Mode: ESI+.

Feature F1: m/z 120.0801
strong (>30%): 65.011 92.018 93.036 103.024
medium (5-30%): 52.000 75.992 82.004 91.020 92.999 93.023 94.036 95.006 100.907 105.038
Tentative composition C8H10N+. This scan alone may not settle the call. RT 1.3 min.

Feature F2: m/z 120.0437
strong (>30%): 65.039 [C5H5+ (loss of C2HNO)] 92.050 [C6H6N+ (loss of CO)] 93.052 94.039
medium (5-30%): 66.035 [C4H4N+ (loss of C3H2O)] 67.054 77.040 [C6H5+ (loss of HNCO)] 79.054 80.050 81.051 84.080 93.071 94.065 103.053
C7H6NO+; most likely C7H5NO as [M+H]+. No structure assigned. This scan alone may not settle the call. (p = 0.83). RT 1.4 min.
Ranked candidates for C7H5NO [M+H]+: 0.20 Benzoxazole, c1ccc2ocnc2c1; 0.06 Phenyl isocyanate, O=C=Nc1ccccc1; 0.04 8-azabicyclo[5.1.0]octa-1(7),3,5-trien-2-one, O=c1ccccc2c1N2; 0.70 none of these

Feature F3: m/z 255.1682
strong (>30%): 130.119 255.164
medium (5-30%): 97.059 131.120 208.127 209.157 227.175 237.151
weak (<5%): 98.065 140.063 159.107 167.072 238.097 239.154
Losses from the precursor: CO to 227.175. No confident formula. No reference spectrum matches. RT 1.2 min.

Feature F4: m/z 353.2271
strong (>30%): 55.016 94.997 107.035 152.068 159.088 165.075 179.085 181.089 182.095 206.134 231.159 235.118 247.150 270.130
By mass alone: 55.016 C3H3O+. No confident formula. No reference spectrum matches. RT 1.7 min.

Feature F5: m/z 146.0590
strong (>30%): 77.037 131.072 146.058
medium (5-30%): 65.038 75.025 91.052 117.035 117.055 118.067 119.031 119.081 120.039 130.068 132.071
Tentative composition C9H8NO+. RT 1.6 min.

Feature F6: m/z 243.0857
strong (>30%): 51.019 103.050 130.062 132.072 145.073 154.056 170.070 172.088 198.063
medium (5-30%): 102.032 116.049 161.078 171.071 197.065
[M+H]+ of C12H10N4O2; best candidate, uncertain: lumichrome, Cc1cc2nc3[nH]c(=O)[nH]c(=O)c3nc2cc1C. Some main peaks are unassigned, so the spectrum may be mixed. RT 1.3 min.

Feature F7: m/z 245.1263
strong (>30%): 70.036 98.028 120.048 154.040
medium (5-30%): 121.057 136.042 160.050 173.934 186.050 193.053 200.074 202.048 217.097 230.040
Tentative composition C14H17N2O2+. This scan alone may not settle the call. Some main peaks are unassigned, so the spectrum may be mixed. RT 1.3 min.

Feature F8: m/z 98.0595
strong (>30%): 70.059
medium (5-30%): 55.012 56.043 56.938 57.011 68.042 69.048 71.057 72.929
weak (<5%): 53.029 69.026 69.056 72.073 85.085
Ion formula C5H8NO+; adduct and structure open. This scan alone may not settle the call. Some main peaks are unassigned, so the spectrum may be mixed. RT 1.2 min.

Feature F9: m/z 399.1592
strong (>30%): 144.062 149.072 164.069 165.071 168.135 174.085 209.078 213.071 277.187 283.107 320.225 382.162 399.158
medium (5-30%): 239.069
Ion formula C17H28NaO9+; adduct and structure open. This scan alone may not settle the call. RT 1.8 min.

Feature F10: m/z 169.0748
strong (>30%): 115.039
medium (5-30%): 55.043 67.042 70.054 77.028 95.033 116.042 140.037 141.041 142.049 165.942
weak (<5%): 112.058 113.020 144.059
Ion formula C11H9N2+; adduct and structure open. This scan alone may not settle the call. Some main peaks are unassigned, so the spectrum may be mixed. RT 1.1 min.

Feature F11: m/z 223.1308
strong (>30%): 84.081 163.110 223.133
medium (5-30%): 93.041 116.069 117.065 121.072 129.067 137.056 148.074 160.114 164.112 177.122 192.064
Losses from the precursor: C2H4O2 to 163.110. By mass alone: 84.081 C5H10N+. Often a marker: 84.081 (lysine or pipecolate immonium); isomers are possible. No confident formula. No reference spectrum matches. RT 1.7 min.

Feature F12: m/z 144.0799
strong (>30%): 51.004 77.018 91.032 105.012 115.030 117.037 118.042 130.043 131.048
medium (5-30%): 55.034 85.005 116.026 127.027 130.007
Tentative composition C10H10N+. This scan alone may not settle the call. Some main peaks are unassigned, so the spectrum may be mixed. RT 1.5 min.

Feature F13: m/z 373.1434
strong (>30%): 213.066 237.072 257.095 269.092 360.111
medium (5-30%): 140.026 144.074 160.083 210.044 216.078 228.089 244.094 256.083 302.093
No confident formula. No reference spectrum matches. RT 1.2 min.

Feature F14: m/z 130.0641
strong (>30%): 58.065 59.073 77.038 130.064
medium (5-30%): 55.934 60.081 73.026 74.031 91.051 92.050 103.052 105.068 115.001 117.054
Ion formula C9H8N+; adduct and structure open. This scan alone may not settle the call. RT 1.4 min.

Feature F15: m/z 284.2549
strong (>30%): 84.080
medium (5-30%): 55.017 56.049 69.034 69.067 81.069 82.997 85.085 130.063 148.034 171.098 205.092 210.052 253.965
By mass alone: 84.080 C5H10N+, 56.049 C3H6N+, 55.017 C3H3O+. Often a marker: 84.080 (lysine or pipecolate immonium); isomers are possible. Tentative formulas, best first: C17H34NO2+ 0.13. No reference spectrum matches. RT 1.8 min.

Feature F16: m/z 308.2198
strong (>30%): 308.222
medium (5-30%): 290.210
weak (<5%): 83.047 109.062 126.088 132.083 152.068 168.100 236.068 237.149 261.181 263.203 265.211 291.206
Tentative composition C18H30NO3+. This scan alone may not settle the call. RT 1.8 min.

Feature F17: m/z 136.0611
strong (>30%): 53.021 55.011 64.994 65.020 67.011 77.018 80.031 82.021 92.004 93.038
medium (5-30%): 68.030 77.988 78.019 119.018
Tentative composition C5H6N5+. This scan alone may not settle the call. Some main peaks are unassigned, so the spectrum may be mixed. RT 1.2 min.

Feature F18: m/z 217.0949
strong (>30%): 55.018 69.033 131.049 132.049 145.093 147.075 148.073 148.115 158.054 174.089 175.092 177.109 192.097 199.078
Losses from the precursor: HNCO to 174.089. By mass alone: 55.018 C3H3O+. No confident formula. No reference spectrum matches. RT 1.7 min.

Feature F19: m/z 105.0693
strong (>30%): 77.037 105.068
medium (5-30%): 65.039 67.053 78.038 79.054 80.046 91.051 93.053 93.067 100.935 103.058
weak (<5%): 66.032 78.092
Losses from the precursor: C2H4 to 77.037. Tentative formulas, best first: C8H9+ 0.91. Assuming C8H9+: peaks explained: 79.054 C6H7+, 77.037 C6H5+, 67.053 C5H7+, 65.039 C5H5+. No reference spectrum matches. RT 1.5 min.

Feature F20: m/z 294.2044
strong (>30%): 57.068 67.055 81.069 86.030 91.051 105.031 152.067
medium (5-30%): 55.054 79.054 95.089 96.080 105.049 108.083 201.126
Tentative composition C17H28NO3+. Some main peaks are unassigned, so the spectrum may be mixed. RT 1.7 min.

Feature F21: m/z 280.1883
strong (>30%): 55.018 [C3H3O+] 55.054 [C4H7+] 68.058 69.069 [C5H9+] 81.069 [C6H9+ (loss of C10H17NO3)] 82.062 84.080 [C5H10N+ (loss of C11H16O3)] 95.087 96.083 98.095 [C6H12N+ (loss of C10H14O3)] 109.102 [C8H13+ (loss of C8H13NO3)] 123.044 [C7H7O2+ (loss of C9H19NO)] 126.091 [C7H12NO+ (loss of C9H14O2)] 155.105 [C9H15O2+ (loss of C7H11NO)]
Tentative composition C16H26NO3+. (p = 0.58). RT 1.6 min.

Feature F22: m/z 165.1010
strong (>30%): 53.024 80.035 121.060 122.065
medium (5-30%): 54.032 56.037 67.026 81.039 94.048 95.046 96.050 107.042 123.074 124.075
Tentative composition C9H13N2O+. This scan alone may not settle the call. Some main peaks are unassigned, so the spectrum may be mixed. RT 1.1 min.

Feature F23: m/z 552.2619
strong (>30%): 69.031 155.069 [C8H11O3+] 173.078
medium (5-30%): 105.051 156.075 191.087 241.103 259.118 [C12H19O6+] 277.122 [C19H17O2+] 307.174 [C14H27O7+] 345.151 [C16H25O8+] 363.162 [C16H27O9+ (loss of C8H15NO4)] 415.190 449.214
[M+NH4]+ of C24H38O13; best candidate, uncertain: CC(O)CC(=O)OC(C)CC(=O)OC(C)CC(=O)OC(C)CC(=O)OC(C)CC(=O)OC(C)CC(=O)O. This scan alone may not settle the call. (p = 0.70). RT 1.8 min.
Ranked candidates for C24H38O13 [M+NH4]+: 0.70 CC(O)CC(=O)OC(C)CC(=O)OC(C)CC(=O)OC(C)CC(=O)OC(C)CC(=O)OC(C)CC(=O)O; 0.30 none of these

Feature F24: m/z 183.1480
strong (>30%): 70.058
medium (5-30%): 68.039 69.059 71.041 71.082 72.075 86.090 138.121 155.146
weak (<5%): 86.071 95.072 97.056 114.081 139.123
Ion formula C10H19N2O+; adduct and structure open. This scan alone may not settle the call. Some main peaks are unassigned, so the spectrum may be mixed. RT 1.2 min.

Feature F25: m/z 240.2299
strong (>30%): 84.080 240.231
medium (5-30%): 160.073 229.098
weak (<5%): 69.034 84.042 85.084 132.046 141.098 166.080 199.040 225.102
By mass alone: 84.080 C5H10N+. Often a marker: 84.080 (lysine or pipecolate immonium); isomers are possible. Tentative formulas, best first: C15H30NO+ 0.55. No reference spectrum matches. RT 1.8 min.

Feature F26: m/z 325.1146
strong (>30%): 92.049 [C6H6N+] 120.044 [C7H6NO+] 148.039 [C8H6NO2+ (loss of C10H11NO2)] 160.074 [C10H10NO+ (loss of C8H7NO3)]
medium (5-30%): 68.058 69.071 [C5H9+] 96.039 115.056 121.031 130.062 149.042 158.061 190.099 226.095
C18H17N2O4+; most likely C18H16N2O4 as [M+H]+. No structure assigned. This scan alone may not settle the call. (p = 0.80). RT 1.6 min.

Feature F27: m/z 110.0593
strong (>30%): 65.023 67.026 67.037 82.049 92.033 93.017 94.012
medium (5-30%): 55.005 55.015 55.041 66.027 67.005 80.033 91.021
Ion formula C6H8NO+; adduct and structure open. This scan alone may not settle the call. Some main peaks are unassigned, so the spectrum may be mixed. RT 1.1 min.

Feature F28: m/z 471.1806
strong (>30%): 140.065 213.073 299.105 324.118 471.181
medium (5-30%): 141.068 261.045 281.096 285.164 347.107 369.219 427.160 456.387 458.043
Ion formula C20H32NaO11+; adduct and structure open. This scan alone may not settle the call. RT 1.7 min.

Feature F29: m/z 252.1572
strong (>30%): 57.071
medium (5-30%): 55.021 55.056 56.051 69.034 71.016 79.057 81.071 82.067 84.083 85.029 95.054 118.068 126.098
Tentative composition C14H22NO3+. Some main peaks are unassigned, so the spectrum may be mixed. RT 1.2 min.

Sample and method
Organism or sample type: Antarctic bacteria
Acquired on: Agilent QTOF
Preparation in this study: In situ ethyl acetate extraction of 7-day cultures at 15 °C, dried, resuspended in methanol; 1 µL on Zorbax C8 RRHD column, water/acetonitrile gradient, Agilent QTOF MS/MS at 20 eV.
Treatment: sodium nitroprusside (SNP)
Medium: ISP2
Study: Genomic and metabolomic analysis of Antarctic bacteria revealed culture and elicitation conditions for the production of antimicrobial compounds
Tags: Metabolome, Antarctic, Bacteria
